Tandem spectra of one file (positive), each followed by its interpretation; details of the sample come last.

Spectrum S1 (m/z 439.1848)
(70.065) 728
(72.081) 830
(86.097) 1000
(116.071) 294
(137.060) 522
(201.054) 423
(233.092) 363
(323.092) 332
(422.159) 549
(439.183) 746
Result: Precursor loses NH3 to 422.159. Low-mass fragments fit 116.071 C5H10NO2+, 86.097 C5H12N+, 72.081 C4H10N+, 70.065 C4H8N+. Commonly read as 86.097 (leucine or isoleucine immonium), 70.065 (proline immonium), though other structures fit. Ranked ion formulas (unconfirmed): C24H27N2O6+ 0.49; C16H31N4O8S+ 0.35; C22H28N2NaO6+ 0.08. tR 156 s.

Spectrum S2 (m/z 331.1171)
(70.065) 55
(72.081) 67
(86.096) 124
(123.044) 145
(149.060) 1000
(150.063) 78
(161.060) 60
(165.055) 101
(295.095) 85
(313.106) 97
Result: Low-mass fragments fit 86.096 C5H12N+, 72.081 C4H10N+, 70.065 C4H8N+. Ranked ion formulas (unconfirmed): C10H25N2O6P2+ 0.11. tR 148 s.

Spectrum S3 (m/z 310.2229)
(59.050) 745 [C3H7O+]
(70.065) 128
(81.070) 106 [C6H9+]
(86.096) 113
(103.075) 178 [C5H11O2+]
(120.081) 192
(131.070) 1000 [C6H11O3+]
(136.076) 129
(265.164) 210 [C12H25O6+ loss of C2H7N]
(293.172) 111
Result: Tentative composition C14H32NO6+. The call may need more than this one scan. tR 148 s.

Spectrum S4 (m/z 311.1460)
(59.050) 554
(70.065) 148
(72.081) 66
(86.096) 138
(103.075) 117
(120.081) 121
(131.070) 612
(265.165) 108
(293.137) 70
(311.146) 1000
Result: Precursor loses H2O to 293.137. Low-mass fragments fit 120.081 C8H10N+, 86.096 C5H12N+, 72.081 C4H10N+, 70.065 C4H8N+, 59.050 C3H7O+. Commonly read as 120.081 (phenylalanine immonium), 86.096 (leucine or isoleucine immonium), 70.065 (proline immonium), though other structures fit. Ranked ion formulas (unconfirmed): C11H23N2O8+ 0.21. tR 147 s.

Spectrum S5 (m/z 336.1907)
(70.065) 195 [C4H8N+]
(72.081) 129 [C4H10N+]
(84.081) 114 [C5H10N+]
(86.096) 709 [C5H12N+]
(116.071) 138 [C5H10NO2+]
(120.081) 698 [C8H10N+]
(143.118) 1000 [C7H15N2O+]
(166.086) 407 [C9H12NO2+]
(171.113) 198 [C8H15N2O2+]
(177.102) 136 [C10H13N2O+]
Result: Tentatively Gly-Leu-Phe, CC(C)CC(NC(=O)CN)C(=O)NC(Cc1ccccc1)C(=O)O or a related isomer (C17H25N3O4, [M+H]+). tR 150 s.
Possible structures for C17H25N3O4 [M+H]+ (probability): Gly-Leu-Phe, CC(C)CC(NC(=O)CN)C(=O)NC(Cc1ccccc1)C(=O)O (29%); Gly-Phe-Leu, CC(C)CC(NC(=O)C(Cc1ccccc1)NC(=O)CN)C(=O)O (5%); Gly-Phe-Ile, CCC(C)C(NC(=O)C(Cc1ccccc1)NC(=O)CN)C(=O)O (5%); Gly-Ile-Phe, CCC(C)C(NC(=O)CN)C(=O)NC(Cc1ccccc1)C(=O)O (5%); other (56%)

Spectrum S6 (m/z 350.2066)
(70.065) 195 [C4H8N+]
(72.081) 135 [C4H10N+]
(86.097) 1000 [C5H12N+]
(115.039) 151 [C5H7O3+]
(120.081) 370 [C8H10N+]
(157.134) 881 [C8H17N2O+]
(166.086) 143 [C9H12NO2+]
(185.129) 237 [C9H17N2O2+]
(191.118) 93 [C11H15N2O+]
(238.068) 479
Result: C18H28N3O4+; most likely C18H27N3O4 as [M+H]+. No structure assigned. tR 144 s.
Possible structures for C18H27N3O4 [M+H]+ (probability): Ala-Ile-Phe, CCC(C)C(NC(=O)C(C)N)C(=O)NC(Cc1ccccc1)C(=O)O (8%); Leu-Ala-Phe, CC(C)CC(N)C(=O)NC(C)C(=O)NC(Cc1ccccc1)C(=O)O (5%); other (87%)

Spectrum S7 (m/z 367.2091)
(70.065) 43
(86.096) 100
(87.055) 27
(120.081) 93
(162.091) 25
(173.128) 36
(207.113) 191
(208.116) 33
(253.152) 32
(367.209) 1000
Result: Low-mass fragments fit 120.081 C8H10N+, 87.055 C3H7N2O+, 86.096 C5H12N+, 70.065 C4H8N+. Commonly read as 120.081 (phenylalanine immonium), 86.096 (leucine or isoleucine immonium), 70.065 (proline immonium), though other structures fit. Ranked ion formulas (unconfirmed): C16H27N6O4+ 0.47. tR 146 s.

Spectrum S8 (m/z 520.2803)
(70.065) 579 [C4H8N+]
(72.081) 410 [C4H10N+]
(84.081) 232 [C5H10N+]
(86.096) 1000 [C5H12N+]
(116.070) 387 [C5H10NO2+]
(118.086) 307 [C5H12NO2+]
(120.081) 419 [C8H10N+]
(129.102) 233 [C6H13N2O+]
(206.117) 802 [C12H16NO2+]
(520.279) 300 [C22H42N5O7S+ precursor]
Result: C22H42N5O7S+; most likely C22H41N5O7S as [M+H]+. No structure assigned. A better scan would help confirm this. tR 149 s.

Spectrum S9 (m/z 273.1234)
(72.081) 79 [C4H10N+]
(84.081) 812 [C5H10N+]
(86.096) 122 [C5H12N+]
(95.086) 40 [C7H11+]
(159.117) 45 [C12H15+]
(162.055) 304 [C9H8NO2+]
(168.081) 71 [C12H10N+]
(232.928) 75
(256.133) 177
(273.123) 1000 [C15H17N2O3+ precursor]
Result: Tentative composition C15H17N2O3+. tR 154 s.

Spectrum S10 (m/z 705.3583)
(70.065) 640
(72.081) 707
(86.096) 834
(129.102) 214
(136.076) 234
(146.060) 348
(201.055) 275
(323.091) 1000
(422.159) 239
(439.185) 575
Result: Low-mass fragments fit 86.096 C5H12N+, 72.081 C4H10N+, 70.065 C4H8N+. Commonly read as 86.096 (leucine or isoleucine immonium), 70.065 (proline immonium), though other structures fit. tR 154 s.

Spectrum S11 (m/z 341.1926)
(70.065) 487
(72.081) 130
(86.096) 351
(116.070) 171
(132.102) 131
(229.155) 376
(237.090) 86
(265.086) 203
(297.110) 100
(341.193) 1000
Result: Low-mass fragments fit 116.070 C5H10NO2+, 86.096 C5H12N+, 72.081 C4H10N+, 70.065 C4H8N+. Commonly read as 86.096 (leucine or isoleucine immonium), 70.065 (proline immonium), though other structures fit. Ranked ion formulas (unconfirmed): C13H29N2O8+ 0.47. tR 155 s.

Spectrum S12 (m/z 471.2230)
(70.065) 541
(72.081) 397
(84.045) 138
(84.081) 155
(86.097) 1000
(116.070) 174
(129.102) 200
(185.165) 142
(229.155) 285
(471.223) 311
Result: Low-mass fragments fit 116.070 C5H10NO2+, 86.097 C5H12N+, 84.081 C5H10N+, 84.045 C4H6NO+, 72.081 C4H10N+, 70.065 C4H8N+. Commonly read as 86.097 (leucine or isoleucine immonium), 84.081 (lysine or pipecolate immonium), 70.065 (proline immonium), though other structures fit. tR 149 s.

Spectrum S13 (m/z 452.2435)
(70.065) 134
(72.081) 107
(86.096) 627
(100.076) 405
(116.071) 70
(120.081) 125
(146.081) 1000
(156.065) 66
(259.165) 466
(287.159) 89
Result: Low-mass fragments fit 146.081 C6H12NO3+, 120.081 C8H10N+, 116.071 C5H10NO2+, 86.096 C5H12N+, 72.081 C4H10N+, 70.065 C4H8N+. Commonly read as 86.096 (leucine or isoleucine immonium), though other structures fit. tR 147 s.

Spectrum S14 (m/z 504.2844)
(70.065) 577 [C4H8N+]
(72.081) 388 [C4H10N+]
(84.081) 147 [C5H10N+]
(86.097) 1000 [C5H12N+]
(104.053) 141
(116.071) 303 [C5H10NO2+]
(120.081) 297 [C8H10N+]
(137.060) 119 [C8H9O2+]
(169.134) 134 [C9H17N2O+]
(243.133) 171 [C11H19N2O4+]
Result: Tentative composition C25H38N5O6+. tR 153 s.

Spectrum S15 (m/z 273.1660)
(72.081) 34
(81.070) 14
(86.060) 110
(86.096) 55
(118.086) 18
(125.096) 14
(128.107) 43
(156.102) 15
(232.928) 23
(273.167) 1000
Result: Reads as inorganic or metal-containing ion. A better scan would help confirm this. tR 147 s.

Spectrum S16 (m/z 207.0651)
(76.039) 548
(84.960) 554
(91.054) 136 [C7H7+]
(105.070) 1000 [C8H9+]
(119.049) 280 [C8H7O+ loss of C3H4O3]
(125.986) 167
(143.997) 249
(147.044) 247 [C9H7O2+ loss of C2H4O2]
(175.039) 425 [C10H7O3+ loss of CH4O]
(207.065) 217 [C11H11O4+ precursor]
Result: Likely Sinapic acid, COc1cc(C=CC(=O)O)cc(OC)c1O or a close isomer (C11H12O5, [M+H-H2O]+). tR 146 s.
Possible structures for C11H12O5 [M+H-H2O]+ (probability): Sinapic acid, COc1cc(C=CC(=O)O)cc(OC)c1O (34%); other (66%)

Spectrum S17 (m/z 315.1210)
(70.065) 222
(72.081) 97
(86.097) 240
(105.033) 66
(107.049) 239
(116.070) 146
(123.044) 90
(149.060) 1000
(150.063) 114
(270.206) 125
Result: Low-mass fragments fit 116.070 C5H10NO2+, 86.097 C5H12N+, 72.081 C4H10N+, 70.065 C4H8N+. Commonly read as 86.097 (leucine or isoleucine immonium), 70.065 (proline immonium), though other structures fit. tR 150 s.

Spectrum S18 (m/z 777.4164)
(70.065) 642 [C4H8N+]
(72.081) 595 [C4H10N+]
(86.097) 832 [C5H12N+]
(101.071) 363 [C4H9N2O+]
(118.086) 268 [C5H12NO2+]
(120.081) 1000 [C8H10N+]
(191.118) 664 [C11H15N2O+]
(201.087) 436 [C8H13N2O4+]
(219.113) 695 [C12H15N2O2+]
(290.150) 249 [C15H20N3O3+]
Result: C36H57N8O11+; most likely C36H56N8O11 as [M+H]+. No structure assigned. tR 157 s.

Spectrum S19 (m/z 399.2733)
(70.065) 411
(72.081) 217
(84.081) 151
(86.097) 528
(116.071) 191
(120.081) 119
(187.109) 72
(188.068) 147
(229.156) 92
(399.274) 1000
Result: Low-mass fragments fit 120.081 C8H10N+, 116.071 C5H10NO2+, 86.097 C5H12N+, 84.081 C5H10N+, 72.081 C4H10N+, 70.065 C4H8N+. Commonly read as 120.081 (phenylalanine immonium), 86.097 (leucine or isoleucine immonium), 84.081 (lysine or pipecolate immonium), though other structures fit. tR 151 s.

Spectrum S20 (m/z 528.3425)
(70.065) 733 [C4H8N+]
(72.081) 863 [C4H10N+]
(84.081) 149 [C5H10N+]
(86.097) 1000 [C5H12N+]
(120.081) 164 [C8H10N+]
(129.102) 142 [C6H13N2O+]
(157.097) 221 [C7H13N2O2+]
(185.092) 311 [C8H13N2O3+]
(185.165) 137 [C10H21N2O+]
(284.160) 338 [C13H22N3O4+]
Result: Tentative composition C25H46N5O7+. tR 152 s.

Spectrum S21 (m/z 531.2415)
(70.065) 491 [C4H8N+]
(72.081) 460 [C4H10N+]
(86.097) 1000 [C5H12N+]
(98.060) 243 [C5H8NO+]
(115.087) 255 [C5H11N2O+]
(116.070) 140 [C5H10NO2+]
(120.081) 176 [C8H10N+]
(157.108) 861 [C6H13N4O+]
(357.134) 199 [C20H21O6+]
(531.243) 653 [C26H35N4O8+ precursor]
Result: Tentative composition C26H35N4O8+. tR 154 s.

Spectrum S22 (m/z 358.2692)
(69.070) 24
(70.065) 46 [C4H8N+]
(72.081) 26
(86.096) 1000 [C5H12N+]
(87.100) 47
(116.071) 31
(199.180) 443 [C11H23N2O+]
(200.184) 57
(227.175) 144 [C12H23N2O2+]
(245.185) 42 [C12H25N2O3+]
Result: C18H36N3O4+; most likely C18H35N3O4 as [M+H]+. No structure assigned. tR 151 s.
Possible structures for C18H35N3O4 [M+H]+ (probability): Leu-leu-leu, CC(C)CC(N)C(=O)NC(CC(C)C)C(=O)NC(CC(C)C)C(=O)O (15%); Ile-Ile-Ile, CCC(C)C(N)C(=O)NC(C(=O)NC(C(=O)O)C(C)CC)C(C)CC (4%); other (81%)

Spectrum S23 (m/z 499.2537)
(70.065) 304 [C4H8N+]
(72.081) 236 [C4H10N+]
(86.096) 581 [C5H12N+]
(177.055) 625 [C10H9O3+]
(234.112) 340 [C13H16NO3+]
(322.212) 263
(358.174) 344
(402.199) 209 [C19H29N3NaO5+ loss of C5H7NO]
(455.226) 310
(499.253) 1000 [C24H36N4NaO6+ precursor]
Result: Tentative composition C24H36N4NaO6+. A better scan would help confirm this. tR 152 s.

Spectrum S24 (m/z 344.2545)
(70.065) 51 [C4H8N+]
(72.081) 508 [C4H10N+]
(86.096) 1000 [C5H12N+]
(87.100) 56
(185.165) 627 [C10H21N2O+]
(186.168) 65
(199.180) 99 [C11H23N2O+]
(213.160) 265 [C11H21N2O2+]
(245.186) 68 [C12H25N2O3+ loss of C5H9NO]
(298.070) 47
Result: Tentatively Val-Leu-Ile, CCC(C)C(NC(=O)C(CC(C)C)NC(=O)C(N)C(C)C)C(=O)O or a related isomer (C17H33N3O4, [M+H]+). tR 143 s.
Possible structures for C17H33N3O4 [M+H]+ (probability): Val-Ile-Ile, CCC(C)C(NC(=O)C(NC(=O)C(N)C(C)C)C(C)CC)C(=O)O (6%); Val-Ile-Leu, CCC(C)C(NC(=O)C(N)C(C)C)C(=O)NC(CC(C)C)C(=O)O (4%); Val-Leu-Ile, CCC(C)C(NC(=O)C(CC(C)C)NC(=O)C(N)C(C)C)C(=O)O (3%); other (87%)

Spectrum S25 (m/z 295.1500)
(59.050) 210 [C3H7O+]
(70.065) 95 [C4H8N+]
(84.081) 65 [C5H10N+]
(86.096) 131 [C5H12N+]
(117.091) 69 [C6H13O2+]
(120.081) 63 [C8H10N+]
(177.054) 64 [C10H9O3+]
(273.054) 72
(277.141) 117
(295.151) 1000 [C11H23N2O7+ precursor]
Result: Tentative composition C11H23N2O7+. The call may need more than this one scan. tR 144 s.

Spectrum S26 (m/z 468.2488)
(70.065) 545 [C4H8N+]
(72.081) 758 [C4H10N+]
(86.096) 1000 [C5H12N+]
(120.081) 281 [C8H10N+]
(147.044) 495 [C9H7O2+]
(177.055) 810 [C10H9O3+]
(204.102) 293 [C12H14NO2+]
(234.112) 770 [C13H16NO3+]
(322.212) 423 [C17H28N3O3+]
(468.249) 545 [C26H34N3O5+ precursor]
Result: Tentatively COc1cc(C=CC(=O)N(CCCCN)CCCNC(=O)C=Cc2ccc(O)cc2)ccc1O or a related isomer (C26H33N3O5, [M+H]+). tR 150 s.
Possible structures for C26H33N3O5 [M+H]+ (probability): COc1cc(C=CC(=O)N(CCCCN)CCCNC(=O)C=Cc2ccc(O)cc2)ccc1O (8%); COc1cc(C=CC(=O)NCCCCNCCCNC(=O)C=Cc2ccc(O)cc2)ccc1O (7%); COc1cc(C=CC(=O)NCCCN(CCCCN)C(=O)C=Cc2ccc(O)cc2)ccc1O (6%); COc1cc(C=CC(=O)NCCCNCCCCNC(=O)C=Cc2ccc(O)cc2)ccc1O (6%); other (73%)

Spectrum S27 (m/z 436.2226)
(70.065) 367 [C4H8N+]
(72.081) 388 [C4H10N+]
(86.096) 721 [C5H12N+]
(116.070) 166 [C5H10NO2+]
(120.081) 318 [C8H10N+]
(291.064) 235
(348.122) 542 [C21H18NO4+ loss of C4H12N2]
(349.127) 155
(419.196) 368 [C25H27N2O4+ loss of NH3]
(436.223) 1000 [C25H30N3O4+ precursor]
Result: C25H30N3O4+; most likely C25H29N3O4 as [M+H]+. No structure assigned. tR 149 s.
Possible structures for C25H29N3O4 [M+H]+ (probability): Cadabicine, O=C1C=Cc2ccc(O)c(c2)Oc2ccc(cc2)C=CC(=O)NCCCNCCCCN1 (22%); O=C1C=Cc2ccc(cc2)Oc2cc(ccc2O)C=CC(=O)NCCCNCCCCN1 (in silico) (6%); other (72%)

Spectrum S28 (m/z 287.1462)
(70.065) 9
(86.097) 10
(215.125) 258 [C9H20NaO4+ loss of C3H4O2]
(216.129) 28
(287.146) 1000 [C12H24NaO6+ precursor]
Result: C12H24NaO6+; most likely C12H24O6 as [M+Na]+. No structure assigned. Likely class: Carboxylic acids and derivatives. tR 146 s.
Possible structures for C12H24O6 [M+Na]+ (probability): 3-[2-[2-(2-propoxyethoxy)ethoxy]ethoxy]propanoic acid, CCCOCCOCCOCCOCCC(=O)O (41%); CC(O)COC(C)COC(C)COC(C)C(=O)O (in silico) (4%); other (55%)

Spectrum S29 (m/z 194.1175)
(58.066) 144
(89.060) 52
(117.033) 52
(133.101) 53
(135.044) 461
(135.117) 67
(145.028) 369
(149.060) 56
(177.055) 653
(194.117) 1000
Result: Tentative composition C11H16NO2+. tR 151 s.

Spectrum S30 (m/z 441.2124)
(70.065) 734 [C4H8N+]
(72.081) 483 [C4H10N+]
(86.096) 848 [C5H12N+]
(97.076) 219 [C5H9N2+]
(98.060) 500 [C5H8NO+]
(120.081) 336 [C8H10N+]
(225.091) 327 [C15H13O2+]
(229.155) 427 [C11H21N2O3+]
(267.101) 210 [C17H15O3+]
(441.212) 1000 [C23H29N4O5+ precursor]
Result: Tentatively Phe-Gln-Phe, NC(=O)CCC(NC(=O)C(N)Cc1ccccc1)C(=O)NC(Cc1ccccc1)C(=O)O or a related isomer (C23H28N4O5, [M+H]+). A better scan would help confirm this. tR 151 s.
Possible structures for C23H28N4O5 [M+H]+ (probability): Phe-Gln-Phe, NC(=O)CCC(NC(=O)C(N)Cc1ccccc1)C(=O)NC(Cc1ccccc1)C(=O)O (61%); other (39%)

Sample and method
Species: Mus musculus
Acquired on: Q Exactive
Sample: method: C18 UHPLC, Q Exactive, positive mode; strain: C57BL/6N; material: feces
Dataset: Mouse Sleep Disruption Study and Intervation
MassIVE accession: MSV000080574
